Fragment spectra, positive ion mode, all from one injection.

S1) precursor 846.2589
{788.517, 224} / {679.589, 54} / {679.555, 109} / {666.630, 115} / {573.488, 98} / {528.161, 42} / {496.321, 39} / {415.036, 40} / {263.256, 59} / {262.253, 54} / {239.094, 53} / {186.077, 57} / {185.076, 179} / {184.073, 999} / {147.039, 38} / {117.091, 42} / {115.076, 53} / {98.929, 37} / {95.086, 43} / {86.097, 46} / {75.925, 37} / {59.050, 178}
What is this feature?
Small ions: 115.076 C6H11O2+, 59.050 C3H7O+. No confident formula. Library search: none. tR 28.8 min.

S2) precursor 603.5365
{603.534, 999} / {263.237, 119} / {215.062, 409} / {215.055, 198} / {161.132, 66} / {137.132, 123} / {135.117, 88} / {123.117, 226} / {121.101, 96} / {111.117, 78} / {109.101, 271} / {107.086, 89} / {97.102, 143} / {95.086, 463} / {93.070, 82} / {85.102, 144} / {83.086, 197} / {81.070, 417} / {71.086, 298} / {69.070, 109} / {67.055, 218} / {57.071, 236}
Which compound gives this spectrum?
Ion C39H71O4+, likely [M+H-H2O]+ of C39H72O5; structure open. Class: Glycerolipids. Estimated probability 0.84. tR 28.8 min.
Assigned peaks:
57.071 C4H9+
67.055 C5H7+
69.070 C5H9+
71.086 C5H11+
81.070 C6H9+
83.086 C6H11+
85.102 C6H13+
93.070 C7H9+
95.086 C7H11+
97.102 C7H13+
107.086 C8H11+
109.101 C8H13+
111.117 C8H15+
121.101 C9H13+
123.117 C9H15+
135.117 C10H15+
137.132 C10H17+
161.132 C12H17+
263.237 C18H31O+
603.534 C39H71O4+ (precursor)

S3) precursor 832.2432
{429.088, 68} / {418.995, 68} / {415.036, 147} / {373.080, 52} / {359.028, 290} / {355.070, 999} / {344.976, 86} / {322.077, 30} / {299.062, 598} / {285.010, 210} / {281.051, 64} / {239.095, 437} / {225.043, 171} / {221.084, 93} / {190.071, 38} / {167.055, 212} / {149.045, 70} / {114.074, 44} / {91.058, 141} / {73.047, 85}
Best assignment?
Reads as siloxane background ion. Estimated probability 0.95. tR 28.8 min.

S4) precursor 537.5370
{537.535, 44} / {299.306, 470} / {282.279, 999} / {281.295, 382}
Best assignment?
[M+H]+ of C34H68N2O2; probably N-[2-(hexadecanoylamino)ethyl]hexadecanamide, CCCCCCCCCCCCCCCC(=O)NCCNC(=O)CCCCCCCCCCCCCCC or a near isomer. Class: Fatty Acyls. Estimated probability 0.73. tR 28.8 min.
Assigned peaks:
281.295 C18H37N2+
282.279 C18H36NO+
299.306 C18H39N2O+
537.535 C34H69N2O2+ (precursor)
Structure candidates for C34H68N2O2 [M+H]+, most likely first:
N-[2-(hexadecanoylamino)ethyl]hexadecanamide, CCCCCCCCCCCCCCCC(=O)NCCNC(=O)CCCCCCCCCCCCCCC 0.73
2-hexyl-N-[2-(2-hexyldecanoylamino)ethyl]decanamide, CCCCCCCCC(CCCCCC)C(=O)NCCNC(=O)C(CCCCCC)CCCCCCCC 0.04
not listed 0.23

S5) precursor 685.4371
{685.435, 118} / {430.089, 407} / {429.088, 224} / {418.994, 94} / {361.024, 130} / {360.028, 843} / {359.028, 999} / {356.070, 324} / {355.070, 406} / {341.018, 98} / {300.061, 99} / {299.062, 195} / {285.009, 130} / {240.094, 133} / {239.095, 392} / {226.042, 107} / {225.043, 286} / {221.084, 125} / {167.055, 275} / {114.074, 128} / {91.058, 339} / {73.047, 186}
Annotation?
The ion is C42H63NaO4P+. Another ion of the same compound would help confirm this. tR 28.8 min.

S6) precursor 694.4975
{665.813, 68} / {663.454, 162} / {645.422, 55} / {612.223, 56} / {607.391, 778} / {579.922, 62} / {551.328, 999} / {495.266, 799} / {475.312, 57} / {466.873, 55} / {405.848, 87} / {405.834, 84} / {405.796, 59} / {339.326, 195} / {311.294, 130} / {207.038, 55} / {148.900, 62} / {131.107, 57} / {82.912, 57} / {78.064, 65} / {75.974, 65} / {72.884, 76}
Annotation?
Losses from the precursor: CH5N to 663.454. Small ions: 131.107 C7H15O2+. No confident formula. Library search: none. tR 28.8 min.

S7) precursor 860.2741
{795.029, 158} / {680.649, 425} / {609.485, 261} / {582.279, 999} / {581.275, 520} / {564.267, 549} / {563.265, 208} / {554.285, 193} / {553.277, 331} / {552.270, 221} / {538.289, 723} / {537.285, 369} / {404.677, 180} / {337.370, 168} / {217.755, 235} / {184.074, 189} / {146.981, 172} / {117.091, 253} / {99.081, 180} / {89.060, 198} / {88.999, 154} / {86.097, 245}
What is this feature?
Small ions: 117.091 C6H13O2+, 99.081 C6H11O+, 89.060 C4H9O2+, 86.097 C5H12N+. Commonly read as 89.060 (polyethylene glycol unit), though other structures fit. No confident formula. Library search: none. tR 28.8 min.

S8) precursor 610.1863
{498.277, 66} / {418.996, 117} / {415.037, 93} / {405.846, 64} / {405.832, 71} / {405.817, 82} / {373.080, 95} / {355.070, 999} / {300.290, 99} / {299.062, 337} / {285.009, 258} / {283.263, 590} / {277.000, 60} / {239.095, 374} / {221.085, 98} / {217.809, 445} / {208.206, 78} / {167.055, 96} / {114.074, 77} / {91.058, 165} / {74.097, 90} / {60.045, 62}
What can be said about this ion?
Small ions: 74.097 C4H12N+, 60.045 C2H6NO+. No confident formula. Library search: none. tR 28.9 min.

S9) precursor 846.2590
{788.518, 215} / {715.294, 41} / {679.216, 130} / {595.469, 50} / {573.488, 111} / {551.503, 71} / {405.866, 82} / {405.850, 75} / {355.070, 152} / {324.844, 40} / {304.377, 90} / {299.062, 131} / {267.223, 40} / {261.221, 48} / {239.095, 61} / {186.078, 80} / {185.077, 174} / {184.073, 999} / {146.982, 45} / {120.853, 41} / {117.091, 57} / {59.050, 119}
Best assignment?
Small ions: 117.091 C6H13O2+, 59.050 C3H7O+. No confident formula. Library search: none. tR 28.9 min.

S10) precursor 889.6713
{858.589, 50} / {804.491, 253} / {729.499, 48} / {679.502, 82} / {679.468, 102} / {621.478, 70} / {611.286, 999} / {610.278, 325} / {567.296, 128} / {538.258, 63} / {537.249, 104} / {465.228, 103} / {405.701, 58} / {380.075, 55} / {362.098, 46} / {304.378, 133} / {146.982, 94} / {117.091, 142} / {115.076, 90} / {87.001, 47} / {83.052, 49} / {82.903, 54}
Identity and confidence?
The ion is C55H94KO6+. Another ion of the same compound would help confirm this. Much of the strong signal is not assigned to this ion. tR 28.9 min.

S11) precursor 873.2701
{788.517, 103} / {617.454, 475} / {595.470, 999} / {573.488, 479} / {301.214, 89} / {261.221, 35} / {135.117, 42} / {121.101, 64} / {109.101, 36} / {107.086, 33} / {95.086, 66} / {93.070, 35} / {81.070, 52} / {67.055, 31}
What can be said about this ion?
Small ions: 121.101 C9H13+, 95.086 C7H11+, 81.070 C6H9+. No confident formula. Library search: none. tR 28.9 min.

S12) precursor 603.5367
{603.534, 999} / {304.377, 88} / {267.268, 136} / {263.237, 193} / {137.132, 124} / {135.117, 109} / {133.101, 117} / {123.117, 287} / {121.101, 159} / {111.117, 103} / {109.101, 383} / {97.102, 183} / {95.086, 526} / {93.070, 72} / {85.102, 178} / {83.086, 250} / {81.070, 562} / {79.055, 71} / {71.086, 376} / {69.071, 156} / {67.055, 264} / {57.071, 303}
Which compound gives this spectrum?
Ion C39H71O4+, likely [M+H-H2O]+ of C39H72O5; structure open. Class: Glycerolipids. Estimated probability 0.85. tR 28.9 min.
Assigned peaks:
57.071 C4H9+
67.055 C5H7+
69.071 C5H9+
71.086 C5H11+
79.055 C6H7+
81.070 C6H9+
83.086 C6H11+
85.102 C6H13+
93.070 C7H9+
95.086 C7H11+
97.102 C7H13+
109.101 C8H13+
111.117 C8H15+
121.101 C9H13+
123.117 C9H15+
133.101 C10H13+
135.117 C10H15+
137.132 C10H17+
263.237 C18H31O+
267.268 C18H35O+
603.534 C39H71O4+ (precursor)

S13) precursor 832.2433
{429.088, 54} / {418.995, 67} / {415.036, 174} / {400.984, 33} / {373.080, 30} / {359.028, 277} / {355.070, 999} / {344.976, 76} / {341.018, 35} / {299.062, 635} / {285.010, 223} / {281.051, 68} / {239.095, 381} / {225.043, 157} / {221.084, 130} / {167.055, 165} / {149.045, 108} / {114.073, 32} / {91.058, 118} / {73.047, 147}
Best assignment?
Reads as siloxane background ion. Estimated probability 0.95. tR 29.0 min.

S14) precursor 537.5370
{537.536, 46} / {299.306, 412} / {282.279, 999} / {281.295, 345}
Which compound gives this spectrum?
[M+H]+ of C34H68N2O2; probably N-[2-(hexadecanoylamino)ethyl]hexadecanamide, CCCCCCCCCCCCCCCC(=O)NCCNC(=O)CCCCCCCCCCCCCCC or a near isomer. Class: Fatty Acyls. Estimated probability 0.73. tR 29.0 min.
Assigned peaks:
281.295 C18H37N2+
282.279 C18H36NO+
299.306 C18H39N2O+
537.536 C34H69N2O2+ (precursor)
Structure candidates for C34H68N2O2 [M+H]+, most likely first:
N-[2-(hexadecanoylamino)ethyl]hexadecanamide, CCCCCCCCCCCCCCCC(=O)NCCNC(=O)CCCCCCCCCCCCCCC 0.73
2-hexyl-N-[2-(2-hexyldecanoylamino)ethyl]decanamide, CCCCCCCCC(CCCCCC)C(=O)NCCNC(=O)C(CCCCCC)CCCCCCCC 0.04
not listed 0.23

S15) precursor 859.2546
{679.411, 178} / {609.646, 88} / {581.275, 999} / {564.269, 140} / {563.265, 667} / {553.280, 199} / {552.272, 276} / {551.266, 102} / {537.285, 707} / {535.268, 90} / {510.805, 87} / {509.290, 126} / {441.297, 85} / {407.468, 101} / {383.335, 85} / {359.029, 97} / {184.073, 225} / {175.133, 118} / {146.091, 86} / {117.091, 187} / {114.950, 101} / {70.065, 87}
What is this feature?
Small ions: 117.091 C6H13O2+, 70.065 C4H8N+. No confident formula. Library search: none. tR 29.1 min.

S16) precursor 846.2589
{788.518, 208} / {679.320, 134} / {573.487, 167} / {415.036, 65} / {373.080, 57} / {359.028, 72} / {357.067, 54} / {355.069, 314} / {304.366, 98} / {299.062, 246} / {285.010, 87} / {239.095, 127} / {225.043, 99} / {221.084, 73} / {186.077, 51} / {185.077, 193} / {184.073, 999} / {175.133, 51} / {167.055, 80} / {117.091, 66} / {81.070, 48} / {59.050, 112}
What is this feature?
Small ions: 117.091 C6H13O2+, 59.050 C3H7O+. No confident formula. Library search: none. tR 29.1 min.

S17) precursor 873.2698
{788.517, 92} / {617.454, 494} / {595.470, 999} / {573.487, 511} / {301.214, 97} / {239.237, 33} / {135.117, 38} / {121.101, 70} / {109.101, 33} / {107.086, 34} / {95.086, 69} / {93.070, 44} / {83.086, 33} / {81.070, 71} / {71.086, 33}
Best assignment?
Small ions: 121.101 C9H13+, 95.086 C7H11+, 81.070 C6H9+. No confident formula. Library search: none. tR 29.1 min.

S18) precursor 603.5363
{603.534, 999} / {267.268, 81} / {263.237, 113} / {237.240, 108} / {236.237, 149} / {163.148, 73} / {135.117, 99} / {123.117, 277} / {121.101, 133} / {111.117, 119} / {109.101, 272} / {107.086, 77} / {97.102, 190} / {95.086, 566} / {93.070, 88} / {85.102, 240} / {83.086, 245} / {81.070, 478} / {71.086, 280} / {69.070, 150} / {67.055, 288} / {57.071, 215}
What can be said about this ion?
Ion C39H71O4+, likely [M+H-H2O]+ of C39H72O5; structure open. Class: Glycerolipids. Estimated probability 0.85. tR 29.1 min.
Assigned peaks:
57.071 C4H9+
67.055 C5H7+
69.070 C5H9+
71.086 C5H11+
81.070 C6H9+
83.086 C6H11+
85.102 C6H13+
93.070 C7H9+
95.086 C7H11+
97.102 C7H13+
107.086 C8H11+
109.101 C8H13+
111.117 C8H15+
121.101 C9H13+
123.117 C9H15+
135.117 C10H15+
163.148 C12H19+
263.237 C18H31O+
267.268 C18H35O+
603.534 C39H71O4+ (precursor)

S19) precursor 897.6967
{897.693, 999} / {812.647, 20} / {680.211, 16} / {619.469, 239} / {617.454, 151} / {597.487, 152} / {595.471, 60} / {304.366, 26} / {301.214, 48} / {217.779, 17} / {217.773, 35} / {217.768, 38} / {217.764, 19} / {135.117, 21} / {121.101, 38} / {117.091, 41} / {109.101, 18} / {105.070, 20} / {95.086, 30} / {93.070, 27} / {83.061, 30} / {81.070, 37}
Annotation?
Ion C57H94NaO6+, likely [M+Na]+ of C57H94O6; structure open. Class: Glycerolipids. Estimated probability 0.90. tR 29.1 min.
Assigned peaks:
81.070 C6H9+
93.070 C7H9+
95.086 C7H11+
105.070 C8H9+
109.101 C8H13+
117.091 C6H13O2+
121.101 C9H13+
135.117 C10H15+
301.214 C18H30NaO2+
617.454 C39H62NaO4+
619.469 C39H64NaO4+
897.693 C57H94NaO6+ (precursor)

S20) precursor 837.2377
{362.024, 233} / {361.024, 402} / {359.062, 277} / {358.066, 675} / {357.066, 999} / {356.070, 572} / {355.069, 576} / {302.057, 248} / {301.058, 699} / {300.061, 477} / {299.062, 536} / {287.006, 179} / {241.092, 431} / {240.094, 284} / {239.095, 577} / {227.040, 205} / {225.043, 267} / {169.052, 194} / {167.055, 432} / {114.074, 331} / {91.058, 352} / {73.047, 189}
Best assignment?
No confident formula. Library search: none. tR 29.1 min.

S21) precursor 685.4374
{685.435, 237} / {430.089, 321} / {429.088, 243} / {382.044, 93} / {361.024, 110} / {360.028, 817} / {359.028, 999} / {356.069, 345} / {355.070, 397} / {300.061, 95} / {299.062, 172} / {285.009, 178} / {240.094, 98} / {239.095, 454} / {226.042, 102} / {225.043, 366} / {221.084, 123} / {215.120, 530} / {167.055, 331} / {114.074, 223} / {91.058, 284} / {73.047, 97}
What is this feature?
The ion is C42H63NaO4P+. Another ion of the same compound would help confirm this. tR 29.1 min.

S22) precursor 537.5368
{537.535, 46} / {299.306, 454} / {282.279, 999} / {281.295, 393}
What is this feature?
[M+H]+ of C34H68N2O2; probably N-[2-(hexadecanoylamino)ethyl]hexadecanamide, CCCCCCCCCCCCCCCC(=O)NCCNC(=O)CCCCCCCCCCCCCCC or a near isomer. Class: Fatty Acyls. Estimated probability 0.71. tR 29.1 min.
Assigned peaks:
281.295 C18H37N2+
282.279 C18H36NO+
299.306 C18H39N2O+
537.535 C34H69N2O2+ (precursor)
Structure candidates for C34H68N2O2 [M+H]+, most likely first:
N-[2-(hexadecanoylamino)ethyl]hexadecanamide, CCCCCCCCCCCCCCCC(=O)NCCNC(=O)CCCCCCCCCCCCCCC 0.71
2-hexyl-N-[2-(2-hexyldecanoylamino)ethyl]decanamide, CCCCCCCCC(CCCCCC)C(=O)NCCNC(=O)C(CCCCCC)CCCCCCCC 0.04
not listed 0.25

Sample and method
Species: Euploea core
Instrument: Q Exactive
Study design: Untargeted metabolomics of a gut segment (midgut, MG1) from the butterfly Euploea core.
Project: Euploeacore ECMG1gutsegment untargeted mzxml
Tags: euploea core
